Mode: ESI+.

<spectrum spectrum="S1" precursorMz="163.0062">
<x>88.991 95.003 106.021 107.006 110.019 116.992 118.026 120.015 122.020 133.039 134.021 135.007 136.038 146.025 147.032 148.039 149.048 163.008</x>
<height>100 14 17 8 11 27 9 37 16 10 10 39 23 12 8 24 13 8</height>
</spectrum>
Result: Reads as metal adduct ion. Retention time: 78 s.

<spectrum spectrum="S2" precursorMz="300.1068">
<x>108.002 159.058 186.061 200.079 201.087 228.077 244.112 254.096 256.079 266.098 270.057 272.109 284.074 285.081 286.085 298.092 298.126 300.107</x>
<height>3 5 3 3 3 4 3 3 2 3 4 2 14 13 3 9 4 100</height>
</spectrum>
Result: Ranked ion formulas (unconfirmed): C11H19NNaO7+, score 0.14. Retention time: 154 s.

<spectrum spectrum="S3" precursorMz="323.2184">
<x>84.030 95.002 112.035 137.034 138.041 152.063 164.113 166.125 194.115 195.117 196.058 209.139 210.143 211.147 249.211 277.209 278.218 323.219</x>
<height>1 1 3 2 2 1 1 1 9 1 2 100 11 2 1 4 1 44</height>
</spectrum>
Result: Ranked ion formulas (unconfirmed): C14H31N2O6+, score 0.18. Retention time: 294 s.

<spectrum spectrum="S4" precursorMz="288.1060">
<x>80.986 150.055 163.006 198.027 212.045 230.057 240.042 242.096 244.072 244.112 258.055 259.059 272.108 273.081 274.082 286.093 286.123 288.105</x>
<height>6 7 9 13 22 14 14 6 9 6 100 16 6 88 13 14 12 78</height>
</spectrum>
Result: Ranked ion formulas (unconfirmed): C16H15FNO3+, score 0.09. Retention time: 100 s.

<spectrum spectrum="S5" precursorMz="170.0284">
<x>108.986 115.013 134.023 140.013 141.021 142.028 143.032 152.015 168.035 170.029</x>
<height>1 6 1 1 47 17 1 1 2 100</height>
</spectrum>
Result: Reads as calcium adduct ion (CaC9H8N+). Retention time: 156 s.

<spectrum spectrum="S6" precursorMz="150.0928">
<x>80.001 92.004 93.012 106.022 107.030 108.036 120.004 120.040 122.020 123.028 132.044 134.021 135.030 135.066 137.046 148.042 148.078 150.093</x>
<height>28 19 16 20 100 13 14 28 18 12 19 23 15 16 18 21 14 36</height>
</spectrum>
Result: Tentative composition C9H12NO+. This scan alone may not settle the call. Much of the strong signal is not assigned to this ion. Retention time: 75 s.

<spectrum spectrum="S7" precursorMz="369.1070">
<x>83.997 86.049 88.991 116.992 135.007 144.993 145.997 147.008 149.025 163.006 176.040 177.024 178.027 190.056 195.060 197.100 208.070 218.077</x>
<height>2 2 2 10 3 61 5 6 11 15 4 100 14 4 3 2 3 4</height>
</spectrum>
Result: Ranked ion formulas (unconfirmed): C17H16F3N2O4+, score 0.19. Retention time: 122 s.

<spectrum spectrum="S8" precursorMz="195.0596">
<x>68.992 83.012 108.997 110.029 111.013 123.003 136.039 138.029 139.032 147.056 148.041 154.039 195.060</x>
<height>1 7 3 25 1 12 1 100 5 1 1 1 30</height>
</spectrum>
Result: Not annotated. Retention time: 119 s.

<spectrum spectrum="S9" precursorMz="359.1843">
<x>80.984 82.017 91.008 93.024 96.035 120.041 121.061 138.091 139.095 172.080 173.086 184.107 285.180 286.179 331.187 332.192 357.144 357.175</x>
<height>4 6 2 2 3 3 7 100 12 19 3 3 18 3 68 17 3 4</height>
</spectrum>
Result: Mass differences fit CO to 331.187. Retention time: 260 s.

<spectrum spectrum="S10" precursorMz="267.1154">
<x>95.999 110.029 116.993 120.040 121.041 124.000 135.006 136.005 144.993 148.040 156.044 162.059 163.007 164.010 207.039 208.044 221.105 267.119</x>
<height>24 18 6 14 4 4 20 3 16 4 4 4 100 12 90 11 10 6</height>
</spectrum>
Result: Reads as calcium adduct ion (CaC10H19N4O2+). Retention time: 98 s.

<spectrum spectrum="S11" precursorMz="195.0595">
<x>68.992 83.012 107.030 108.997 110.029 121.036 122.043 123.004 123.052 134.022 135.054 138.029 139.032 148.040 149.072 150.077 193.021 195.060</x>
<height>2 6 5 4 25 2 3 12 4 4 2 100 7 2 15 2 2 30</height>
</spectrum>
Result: Unassigned. Retention time: 164 s.

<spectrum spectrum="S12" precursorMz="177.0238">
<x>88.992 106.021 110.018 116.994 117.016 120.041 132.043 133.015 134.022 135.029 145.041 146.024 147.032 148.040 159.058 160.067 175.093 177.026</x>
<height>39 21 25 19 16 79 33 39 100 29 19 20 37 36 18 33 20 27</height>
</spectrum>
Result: Reads as calcium adduct ion (CaC5H12NOCl+). Retention time: 160 s.

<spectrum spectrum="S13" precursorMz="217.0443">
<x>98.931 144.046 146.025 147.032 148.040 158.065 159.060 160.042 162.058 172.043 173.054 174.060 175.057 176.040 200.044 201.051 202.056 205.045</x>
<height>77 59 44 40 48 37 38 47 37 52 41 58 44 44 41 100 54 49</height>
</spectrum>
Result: Reads as inorganic or metal-containing ion. This scan alone may not settle the call. Retention time: 127 s.

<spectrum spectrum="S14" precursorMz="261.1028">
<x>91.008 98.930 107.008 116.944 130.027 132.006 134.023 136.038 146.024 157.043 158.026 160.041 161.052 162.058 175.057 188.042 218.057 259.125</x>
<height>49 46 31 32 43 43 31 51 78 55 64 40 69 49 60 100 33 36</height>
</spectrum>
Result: Unknown. Retention time: 105 s.

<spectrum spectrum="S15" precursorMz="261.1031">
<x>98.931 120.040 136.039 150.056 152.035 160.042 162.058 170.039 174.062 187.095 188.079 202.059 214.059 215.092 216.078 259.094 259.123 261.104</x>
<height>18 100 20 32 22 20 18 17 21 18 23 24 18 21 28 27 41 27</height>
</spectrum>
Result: Mass differences fit C3H9NO2 to 170.039. Retention time: 147 s.

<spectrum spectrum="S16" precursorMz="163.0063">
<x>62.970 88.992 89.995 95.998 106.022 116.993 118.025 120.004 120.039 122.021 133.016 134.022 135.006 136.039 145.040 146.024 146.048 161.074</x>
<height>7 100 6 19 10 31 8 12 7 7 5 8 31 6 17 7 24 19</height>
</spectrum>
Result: Reads as metal adduct ion. Retention time: 117 s.

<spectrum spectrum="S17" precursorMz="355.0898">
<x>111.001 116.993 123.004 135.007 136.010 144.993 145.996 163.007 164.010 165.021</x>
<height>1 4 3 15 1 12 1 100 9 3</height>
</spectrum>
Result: Ranked ion formulas (unconfirmed): C11H20N2O9P+, score 0.10. Retention time: 74 s.

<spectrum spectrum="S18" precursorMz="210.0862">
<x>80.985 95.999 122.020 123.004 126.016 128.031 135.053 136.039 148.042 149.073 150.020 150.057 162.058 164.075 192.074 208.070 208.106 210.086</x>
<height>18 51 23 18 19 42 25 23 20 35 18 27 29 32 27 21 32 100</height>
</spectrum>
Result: Mass differences fit H2O to 192.074, C2H5NO2 to 135.053. Retention time: 71 s.

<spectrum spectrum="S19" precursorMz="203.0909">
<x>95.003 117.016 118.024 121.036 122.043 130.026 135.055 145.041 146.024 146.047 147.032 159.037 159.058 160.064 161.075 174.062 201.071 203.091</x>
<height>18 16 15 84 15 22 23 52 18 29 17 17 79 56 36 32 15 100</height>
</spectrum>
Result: Not annotated. Retention time: 230 s.

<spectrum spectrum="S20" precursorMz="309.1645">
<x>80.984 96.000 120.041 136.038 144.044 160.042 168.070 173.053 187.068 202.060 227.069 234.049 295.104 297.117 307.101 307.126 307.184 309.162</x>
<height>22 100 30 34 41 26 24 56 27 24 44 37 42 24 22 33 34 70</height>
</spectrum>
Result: Reads as calcium adduct ion (CaC10H29N4O2S+). Retention time: 183 s.

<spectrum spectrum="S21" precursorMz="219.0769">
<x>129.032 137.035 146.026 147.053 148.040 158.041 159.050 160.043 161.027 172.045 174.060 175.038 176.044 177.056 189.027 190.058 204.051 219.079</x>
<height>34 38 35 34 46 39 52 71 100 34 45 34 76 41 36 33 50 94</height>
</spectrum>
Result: No confident match or formula. Retention time: 195 s.

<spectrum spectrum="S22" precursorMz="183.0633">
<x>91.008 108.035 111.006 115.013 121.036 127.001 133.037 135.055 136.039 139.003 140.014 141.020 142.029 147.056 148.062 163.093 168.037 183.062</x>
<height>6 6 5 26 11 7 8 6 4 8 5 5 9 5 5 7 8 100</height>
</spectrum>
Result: Mass differences fit C4H8 to 127.001. Retention time: 168 s.

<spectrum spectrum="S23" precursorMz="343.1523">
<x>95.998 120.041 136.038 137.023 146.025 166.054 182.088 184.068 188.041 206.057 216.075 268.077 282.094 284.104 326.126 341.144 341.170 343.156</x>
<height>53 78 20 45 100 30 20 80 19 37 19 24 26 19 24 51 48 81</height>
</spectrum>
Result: Mass differences fit NH3 to 326.126. Retention time: 189 s.

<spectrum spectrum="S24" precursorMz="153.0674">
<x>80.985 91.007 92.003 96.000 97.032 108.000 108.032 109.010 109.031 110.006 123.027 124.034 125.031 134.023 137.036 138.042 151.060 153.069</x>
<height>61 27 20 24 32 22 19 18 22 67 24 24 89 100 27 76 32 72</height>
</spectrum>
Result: Tentative composition C7H9N2O2+. This scan alone may not settle the call. Much of the strong signal is not assigned to this ion. Retention time: 140 s.

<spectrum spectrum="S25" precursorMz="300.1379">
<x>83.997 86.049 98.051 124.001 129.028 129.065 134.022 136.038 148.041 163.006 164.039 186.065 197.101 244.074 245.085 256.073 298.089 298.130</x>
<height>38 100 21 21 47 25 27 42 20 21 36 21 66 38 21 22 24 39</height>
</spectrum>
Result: Mass differences fit C4H8 to 244.074. Retention time: 96 s.

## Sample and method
Sample origin: Paenibacillus peoriae
Acquired on: impact HD
Time: day 0
Extract: 50% methanol in water
Material: ground coffee culture extract
Project: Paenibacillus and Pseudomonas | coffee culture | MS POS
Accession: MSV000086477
